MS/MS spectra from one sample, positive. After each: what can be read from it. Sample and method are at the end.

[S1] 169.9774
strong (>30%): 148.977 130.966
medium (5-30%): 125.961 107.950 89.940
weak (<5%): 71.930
Likely inorganic or metal-containing ion. Estimated probability 0.80. Observed at 0.1 min.

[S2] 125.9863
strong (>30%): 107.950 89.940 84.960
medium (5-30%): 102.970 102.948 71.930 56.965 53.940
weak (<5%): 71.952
Likely inorganic or metal-containing ion. Estimated probability 0.80. Observed at 0.1 min.

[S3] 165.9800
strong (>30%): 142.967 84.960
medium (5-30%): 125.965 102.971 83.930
Likely inorganic or metal-containing ion. Estimated probability 0.80. Observed at 0.1 min.

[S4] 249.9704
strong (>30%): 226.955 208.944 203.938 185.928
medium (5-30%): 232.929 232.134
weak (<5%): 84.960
Likely inorganic or metal-containing ion. Estimated probability 0.80. Observed at 0.1 min.

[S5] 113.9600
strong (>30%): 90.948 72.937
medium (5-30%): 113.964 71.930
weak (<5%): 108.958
Likely inorganic or metal-containing ion. Estimated probability 0.80. Observed at 0.2 min.

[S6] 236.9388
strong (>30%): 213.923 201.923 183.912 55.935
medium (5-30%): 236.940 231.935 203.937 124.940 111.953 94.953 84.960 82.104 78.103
Likely inorganic or metal-containing ion. Estimated probability 0.80. Observed at 0.3 min.

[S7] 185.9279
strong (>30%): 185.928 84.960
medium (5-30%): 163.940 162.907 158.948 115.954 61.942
Likely inorganic or metal-containing ion. Estimated probability 0.80. Observed at 0.3 min.

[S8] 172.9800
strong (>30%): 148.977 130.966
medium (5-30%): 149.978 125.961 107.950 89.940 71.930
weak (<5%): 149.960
Likely inorganic or metal-containing ion. Estimated probability 0.80. Observed at 0.3 min.

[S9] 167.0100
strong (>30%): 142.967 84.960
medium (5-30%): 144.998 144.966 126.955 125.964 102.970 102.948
Likely inorganic or metal-containing ion. Estimated probability 0.80. Observed at 0.3 min.

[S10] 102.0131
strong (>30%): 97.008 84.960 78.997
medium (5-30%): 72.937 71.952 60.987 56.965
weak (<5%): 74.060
Likely inorganic or metal-containing ion. Estimated probability 0.80. Observed at 0.4 min.

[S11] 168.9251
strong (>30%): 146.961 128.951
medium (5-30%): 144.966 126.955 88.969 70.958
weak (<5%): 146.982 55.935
Likely inorganic or metal-containing ion. Estimated probability 0.80. Observed at 0.4 min.

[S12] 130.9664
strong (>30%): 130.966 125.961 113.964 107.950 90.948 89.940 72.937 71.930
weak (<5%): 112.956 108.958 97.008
Likely inorganic or metal-containing ion. Estimated probability 0.80. Observed at 0.5 min.

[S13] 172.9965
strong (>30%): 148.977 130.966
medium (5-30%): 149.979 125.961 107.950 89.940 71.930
Likely inorganic or metal-containing ion. Estimated probability 0.80. Observed at 0.5 min.

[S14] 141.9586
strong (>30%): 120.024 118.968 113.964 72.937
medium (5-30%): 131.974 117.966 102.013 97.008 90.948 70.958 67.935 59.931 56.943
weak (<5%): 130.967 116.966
Likely inorganic or metal-containing ion. Estimated probability 0.80. Observed at 0.6 min.

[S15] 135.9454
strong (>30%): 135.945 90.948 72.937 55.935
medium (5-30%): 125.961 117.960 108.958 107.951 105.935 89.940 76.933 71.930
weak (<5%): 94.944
Likely inorganic or metal-containing ion. Estimated probability 0.80. Observed at 0.6 min.

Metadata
Acquired on: Q Exactive
Method: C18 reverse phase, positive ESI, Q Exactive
Run type: blank
Dataset: ABX 3D Mouse Plates 17-21
Keywords: Antibiotics, mouse models
